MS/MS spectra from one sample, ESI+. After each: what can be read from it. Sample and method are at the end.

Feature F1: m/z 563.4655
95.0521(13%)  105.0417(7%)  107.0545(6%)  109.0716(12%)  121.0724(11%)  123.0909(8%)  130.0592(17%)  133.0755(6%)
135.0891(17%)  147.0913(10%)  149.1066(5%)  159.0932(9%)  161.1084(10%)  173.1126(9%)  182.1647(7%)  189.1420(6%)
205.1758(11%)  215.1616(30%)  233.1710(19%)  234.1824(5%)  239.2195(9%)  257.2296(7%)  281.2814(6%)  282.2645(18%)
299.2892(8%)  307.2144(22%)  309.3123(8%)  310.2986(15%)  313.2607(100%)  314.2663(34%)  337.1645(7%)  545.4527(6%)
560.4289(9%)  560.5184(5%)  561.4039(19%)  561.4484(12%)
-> Small ions: 147.0913 C9H11N2+, 133.0755 C8H9N2+. No formula scored well. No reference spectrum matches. Eluted at 9.6 min.

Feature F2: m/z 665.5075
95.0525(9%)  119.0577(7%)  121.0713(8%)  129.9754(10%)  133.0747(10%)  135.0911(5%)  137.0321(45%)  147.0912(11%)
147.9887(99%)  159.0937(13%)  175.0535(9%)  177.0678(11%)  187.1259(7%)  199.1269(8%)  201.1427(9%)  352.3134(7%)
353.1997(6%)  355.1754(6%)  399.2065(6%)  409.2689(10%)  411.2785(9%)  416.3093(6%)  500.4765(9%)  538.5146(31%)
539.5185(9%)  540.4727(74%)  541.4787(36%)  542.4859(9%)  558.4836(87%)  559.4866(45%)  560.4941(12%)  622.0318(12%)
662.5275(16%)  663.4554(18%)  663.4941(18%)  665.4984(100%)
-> Small ions: 147.0912 C9H11N2+, 135.0911 C8H11N2+. No formula scored well. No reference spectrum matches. Eluted at 9.5 min.

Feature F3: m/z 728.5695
119.0576(5%)  133.0738(5%)  145.0763(5%)  149.1077(7%)  161.1100(7%)  184.0520(41%)(C12H8O2+•)  247.2242(5%)  259.2257(15%)
272.2427(19%)  273.2457(5%)  276.2541(100%)(C15H34NO3+)  277.2560(36%)  294.2670(10%)  309.2298(8%)  313.2620(40%)  314.2657(8%)
321.3034(12%)  325.2606(7%)  338.2965(7%)  339.1819(42%)(C21H25NO3+•)  340.1826(6%)  368.3114(8%)  518.4890(8%)  519.4969(6%)
530.4890(35%)  531.4909(10%)  532.5078(8%)(C35H66NO2+ (C6H12O7 lost))  547.4720(6%)(C35H63O4+ (C6H15NO5 lost))  548.4992(21%)  549.5042(6%)  585.5248(14%)(C39H69O3+ (C2H9NO6 lost))  586.5305(5%)
711.5623(6%)  725.5452(12%)  726.4608(5%)  726.5500(8%)
-> Likely the lipid HexCer 35:2;O3 (C41H77NO9, [M+H]+). Estimated probability 0.76. Eluted at 9.3 min.

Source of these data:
Source: Sarcophyton glaucum
Mass spectrometer: maXis
Study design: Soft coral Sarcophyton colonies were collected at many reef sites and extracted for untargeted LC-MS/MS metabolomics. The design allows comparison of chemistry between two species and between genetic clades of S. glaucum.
Latitude and longitude as deposited: 7.27 N, 134.53 E
Material: soft coral tissue, dried
Genotype: clade F
Method: C18 reverse phase, ESI positive, maXis
Extract: dichloromethane-methanol (1:1)
Study: Sarcophyton coral samples from Palau
